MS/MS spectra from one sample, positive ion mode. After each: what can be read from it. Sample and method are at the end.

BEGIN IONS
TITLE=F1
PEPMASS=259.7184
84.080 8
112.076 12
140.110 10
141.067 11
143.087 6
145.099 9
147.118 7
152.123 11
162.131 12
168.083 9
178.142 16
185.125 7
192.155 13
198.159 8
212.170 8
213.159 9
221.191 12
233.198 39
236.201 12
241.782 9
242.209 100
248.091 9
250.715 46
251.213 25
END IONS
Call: No confident formula. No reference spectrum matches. Retention 175 s.

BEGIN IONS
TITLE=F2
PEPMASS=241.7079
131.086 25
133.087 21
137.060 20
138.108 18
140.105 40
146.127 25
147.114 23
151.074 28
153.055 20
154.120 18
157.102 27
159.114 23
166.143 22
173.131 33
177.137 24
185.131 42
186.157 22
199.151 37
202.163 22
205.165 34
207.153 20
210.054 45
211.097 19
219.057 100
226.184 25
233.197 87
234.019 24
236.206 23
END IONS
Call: No confident formula. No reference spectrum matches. Retention 176 s.

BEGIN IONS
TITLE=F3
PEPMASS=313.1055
134.058 5
149.060 5 C9H9O2+ loss of C9H8O3
151.040 9
173.058 9
179.084 7 C14H11+ loss of C4H6O5
181.057 6
183.053 9
195.078 6
207.076 8
210.069 5
211.072 7
220.086 8
221.094 9 C16H13O+ loss of C2H4O4
225.089 17 C15H13O2+ loss of C3H4O3
231.091 5
249.091 16 C17H13O2+ loss of CH2O2 + H2O
250.093 5
251.995 5
267.102 40 C17H15O3+ loss of CH2O2
268.108 11 C17H16O3+•
277.089 11
295.095 100 C18H15O4+ loss of H2O
296.101 19
301.113 5
301.165 8
302.753 5
311.104 5
313.110 20
END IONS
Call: Ion C18H17O5+, likely [M+H]+ of C18H16O5; structure open. A better scan would help confirm this. (p = 0.73). Retention 179 s.

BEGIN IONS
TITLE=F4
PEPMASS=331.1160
136.038 12
137.058 16
173.059 8 C11H9O2+ loss of C7H10O4
207.079 5 C15H11O+ loss of C3H8O5
210.067 9
221.097 10
222.069 4
225.092 16
239.106 6 C16H15O2+ loss of C2H4O4
249.088 20
253.084 7 C16H13O3+ loss of C2H6O3
263.144 4
267.099 38 C17H15O3+ loss of CH2O2 + H2O
268.101 8
271.094 6 C16H15O4+ loss of C2H4O2
277.085 5 C18H13O3+ loss of 3 H2O
285.113 10
295.094 100 C18H15O4+ loss of 2 H2O
296.097 15
313.104 7 C18H17O5+ loss of H2O
329.190 5
END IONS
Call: Ion C18H19O6+, likely [M+H]+ of C18H18O6; structure open. (p = 0.87). Retention 179 s.
Possible structures for C18H18O6 [M+H]+ (probability): O=C(O)CCc1ccc(O)c(-c2cc(CCC(=O)O)ccc2O)c1 0.25; O=C(O)CCc1ccc(Oc2cc(CCC(=O)O)ccc2O)cc1 0.08; none of these 0.67

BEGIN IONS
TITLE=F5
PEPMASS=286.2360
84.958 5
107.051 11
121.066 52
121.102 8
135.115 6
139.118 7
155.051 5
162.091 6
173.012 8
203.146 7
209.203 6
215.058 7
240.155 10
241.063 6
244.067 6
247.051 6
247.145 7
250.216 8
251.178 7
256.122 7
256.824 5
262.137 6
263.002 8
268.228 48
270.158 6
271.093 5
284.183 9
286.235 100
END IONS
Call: Ion formula probably C16H32NO3+. A better scan would help confirm this. Retention 182 s.

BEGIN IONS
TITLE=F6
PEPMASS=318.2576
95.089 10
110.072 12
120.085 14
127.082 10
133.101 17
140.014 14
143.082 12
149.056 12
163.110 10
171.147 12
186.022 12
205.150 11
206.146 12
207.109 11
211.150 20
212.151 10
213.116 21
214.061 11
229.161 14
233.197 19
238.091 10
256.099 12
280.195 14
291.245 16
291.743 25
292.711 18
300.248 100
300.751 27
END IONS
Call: Mass differences fit HCN to 291.245. No confident formula. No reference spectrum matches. Retention 183 s.

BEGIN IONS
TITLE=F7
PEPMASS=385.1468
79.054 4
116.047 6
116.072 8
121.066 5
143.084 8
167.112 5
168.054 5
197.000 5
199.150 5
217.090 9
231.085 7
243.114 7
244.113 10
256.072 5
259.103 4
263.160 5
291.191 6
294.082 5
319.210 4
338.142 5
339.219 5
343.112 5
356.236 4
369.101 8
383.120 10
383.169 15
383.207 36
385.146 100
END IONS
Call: Ion formula probably C16H26NaO9+. Another ion of the same compound would help confirm this. Retention 183 s.

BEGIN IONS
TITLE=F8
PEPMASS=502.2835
86.095 23
123.055 21
153.052 20
199.148 24 C15H19+
209.135 19 C13H21S+
217.111 19
225.091 35 C15H13O2+
247.056 23 C17H11S+
253.198 22 C16H29S+
263.138 23
267.141 20 C15H23O2S+
283.099 20 C14H19O4S+
294.212 21
323.237 27 C23H31O+ loss of C2H13NO6S
324.237 20 C15H34NO6+ loss of C10H10OS
341.239 22
343.116 24
349.108 21
353.099 24
424.248 22 C23H38NO4S+ loss of C2H6O3
448.238 20
466.258 100 C25H40NO5S+ loss of 2 H2O
467.262 24
484.136 25
484.281 28
495.232 19
500.410 27
502.281 33 C25H44NO7S+ (precursor)
END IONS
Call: Ion formula probably C25H44NO7S+. A better scan would help confirm this. (p = 0.74). Retention 184 s.
Possible structures for C25H43NO7S [M+H]+ (probability): CC(CC(=O)NCCS(=O)(=O)O)C1CCC2C3C(O)CC4CC(O)CCC4(C)C3CC(O)C12C 0.09; CC12CCC(O)CC1CC(O)C1C2CC(O)C2(C)C(CCCC(=O)NCCS(=O)(=O)O)CCC12 0.03; none of these 0.88

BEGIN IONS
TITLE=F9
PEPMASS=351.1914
89.065 7
113.058 10 C6H9O2+
121.104 6
124.075 8 C7H10NO+
128.061 6
136.072 14
137.046 8
137.080 13 C5H13O4+
158.072 7
164.069 67
167.069 9 C9H11O3+ loss of C9H16N2O2
182.081 100 C9H12NO3+ loss of C9H15NO2
183.084 16
195.102 6 C11H15O3+ loss of C7H12N2O2
206.084 6
248.162 7 C15H22NO2+ loss of C3H5NO3
290.135 6
295.725 6
297.218 7
315.196 9
331.158 6
331.231 6
333.101 6
333.193 6
334.137 6
335.229 6
349.179 7
351.193 22 C18H27N2O5+ (precursor)
END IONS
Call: Ion formula probably C18H27N2O5+. A better scan would help confirm this. (p = 0.74). Retention 185 s.

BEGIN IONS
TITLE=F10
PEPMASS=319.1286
84.081 18 C5H10N+
128.977 13
134.062 11
147.088 14
156.078 14
165.091 14 C10H13O2+ loss of C6H6N2O3
166.047 15
177.126 11 C12H17O+ loss of C4H2N2O4
188.067 15
200.071 11 C12H10NO2+ loss of C4H9NO3
214.085 24 C13H12NO2+ loss of C3H7NO3
227.116 13 C14H15N2O+ loss of C2H4O4
228.103 19
230.121 12
242.089 12 C10H14N2O5+•
256.095 73 C15H14NO3+ loss of CH5NO2
257.104 16 C15H15NO3+•
271.107 12 C15H15N2O3+ loss of CH4O2
276.169 17
291.237 11
299.206 14
300.210 13
302.101 100 C16H16NO5+ loss of NH3
303.107 18
308.253 12
317.150 17
317.205 14
319.129 24 C16H19N2O5+ (precursor)
END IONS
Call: Ion formula probably C16H19N2O5+. A better scan would help confirm this. (p = 0.61). Retention 187 s.

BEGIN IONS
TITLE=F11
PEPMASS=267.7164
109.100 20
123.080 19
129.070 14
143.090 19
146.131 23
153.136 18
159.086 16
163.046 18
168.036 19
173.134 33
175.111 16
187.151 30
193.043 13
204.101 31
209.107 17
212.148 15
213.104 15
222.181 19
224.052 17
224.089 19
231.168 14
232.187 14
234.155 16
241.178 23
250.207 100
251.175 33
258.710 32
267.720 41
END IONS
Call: No confident formula. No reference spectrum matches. Retention 187 s.

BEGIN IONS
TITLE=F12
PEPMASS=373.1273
83.050 5
122.036 9
137.058 100
138.062 5
145.099 7
171.071 6
175.080 6
177.056 9
191.070 9 C11H11O3+ loss of C9H10O4
192.073 5
203.070 7 C12H11O3+ loss of C8H10O4
219.065 39 C12H11O4+ loss of C8H10O3
220.071 7
221.055 6
225.088 8
253.081 8
267.103 8
285.110 10 C17H17O4+ loss of C3H4O3
313.103 6
327.122 57 C19H19O5+ loss of CH2O2
328.124 9
337.107 11 C20H17O5+ loss of 2 H2O
353.126 6
355.063 5
355.114 78 C20H19O6+ loss of H2O
356.119 32
371.152 6
373.128 84 C20H21O7+ (precursor)
END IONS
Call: Ion C20H21O7+, likely [M+H]+ of C20H20O7; structure open. (p = 0.82). Retention 188 s.

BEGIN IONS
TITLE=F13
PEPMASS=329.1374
107.047 7
109.102 9
121.065 9 C8H9O+
127.107 14
133.064 58 C9H9O+ loss of C10H12O4
134.070 17
137.062 9
149.062 12
162.113 5
163.073 21
168.082 6
175.070 10
183.110 6
191.068 40
209.079 100 C11H13O4+ loss of C8H8O
210.084 16
235.098 8
254.199 7
267.158 6
269.120 34
271.045 6
291.195 8
305.179 7
311.126 67 C19H19O4+ loss of H2O
311.193 8
312.127 13
315.136 6
327.211 6
END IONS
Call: Ion formula probably C19H21O5+. Another ion of the same compound would help confirm this. (p = 0.87). Retention 188 s.

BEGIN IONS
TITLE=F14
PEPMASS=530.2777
126.022 27
145.099 9
177.086 11
187.104 8
207.073 7
208.061 12
209.133 11
225.129 7 C13H21OS+
263.131 7 C12H23O4S+
267.171 7
269.185 12
325.254 8 C20H37OS+
333.218 28 C24H29O+ loss of C2H15NO7S
351.232 23
405.164 8
458.231 11 C23H38O7S+•
476.245 15 C26H38NO5S+ loss of 3 H2O
477.245 7
478.260 9
494.253 26 C26H40NO6S+ loss of 2 H2O
496.271 9
497.286 7
512.267 77 C26H42NO7S+ loss of H2O
513.276 21 C26H43NO7S+•
528.221 12
528.260 17
528.321 13
530.275 100 C26H44NO8S+ (precursor)
END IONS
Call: Ion formula probably C26H44NO8S+. (p = 0.83). Retention 191 s.
Possible structures for C26H43NO8S [M+H]+ (probability): CC(CCC(=O)NCCS(=O)(=O)O)C1CCC2C3C(O)C(O)C4CC(=O)CCC4(C)C3CC(O)C12C 0.14; none of these 0.86

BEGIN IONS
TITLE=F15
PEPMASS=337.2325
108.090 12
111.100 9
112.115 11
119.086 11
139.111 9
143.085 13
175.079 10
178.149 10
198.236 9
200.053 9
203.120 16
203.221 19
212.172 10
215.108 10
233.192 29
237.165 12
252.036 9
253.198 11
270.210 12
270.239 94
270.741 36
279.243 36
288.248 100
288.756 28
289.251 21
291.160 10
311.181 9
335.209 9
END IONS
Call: Low-mass fragments fit 119.086 C9H11+. No confident formula. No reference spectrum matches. Retention 192 s.

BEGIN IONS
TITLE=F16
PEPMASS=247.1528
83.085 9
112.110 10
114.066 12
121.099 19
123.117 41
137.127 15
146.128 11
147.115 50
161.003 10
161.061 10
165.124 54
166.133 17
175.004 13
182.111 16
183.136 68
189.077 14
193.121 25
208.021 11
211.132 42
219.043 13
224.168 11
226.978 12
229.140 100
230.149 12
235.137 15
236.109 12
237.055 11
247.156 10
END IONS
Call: Ion C12H23O5+, likely [M+H]+ of C12H22O5; structure open. Retention 192 s.

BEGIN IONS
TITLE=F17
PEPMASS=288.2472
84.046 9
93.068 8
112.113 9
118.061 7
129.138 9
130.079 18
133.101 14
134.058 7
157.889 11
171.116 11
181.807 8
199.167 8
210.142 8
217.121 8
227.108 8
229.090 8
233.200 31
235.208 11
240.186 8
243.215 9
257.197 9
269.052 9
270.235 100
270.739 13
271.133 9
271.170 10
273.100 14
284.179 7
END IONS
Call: Mass differences fit H2O to 270.235. Low-mass fragments fit 129.138 C7H17N2+. No confident formula. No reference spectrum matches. Retention 193 s.

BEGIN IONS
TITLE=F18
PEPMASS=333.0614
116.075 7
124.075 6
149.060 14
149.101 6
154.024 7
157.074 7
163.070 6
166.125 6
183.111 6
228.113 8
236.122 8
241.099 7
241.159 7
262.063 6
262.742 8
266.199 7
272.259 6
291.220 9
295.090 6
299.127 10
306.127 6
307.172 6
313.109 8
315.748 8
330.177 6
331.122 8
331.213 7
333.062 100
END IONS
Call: Composition C12H14N4NaO4S+; not identified further. Another ion of the same compound would help confirm this. Retention 194 s.

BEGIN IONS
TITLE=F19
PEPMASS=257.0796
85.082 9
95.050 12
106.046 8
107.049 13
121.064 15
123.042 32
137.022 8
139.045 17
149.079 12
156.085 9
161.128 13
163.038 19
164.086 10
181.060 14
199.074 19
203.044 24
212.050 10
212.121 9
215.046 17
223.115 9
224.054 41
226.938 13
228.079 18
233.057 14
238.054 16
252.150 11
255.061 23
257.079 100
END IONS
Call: Ion formula probably C15H13O4+. Retention 195 s.

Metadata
Organism: Mus musculus
MS platform: maXis
Treatment: Streptococcus with saline
Material: feces
Dataset: CalTech murine model autism study
Accession: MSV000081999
